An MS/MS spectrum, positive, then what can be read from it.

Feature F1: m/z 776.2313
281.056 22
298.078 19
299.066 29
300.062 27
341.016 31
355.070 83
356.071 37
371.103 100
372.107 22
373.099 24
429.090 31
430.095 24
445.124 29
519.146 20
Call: Reads as siloxane background ion. Elutes at 384 s.

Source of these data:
Species: Homo sapiens
Acquired on: maXis
Dataset: DrugMetabolism
Repository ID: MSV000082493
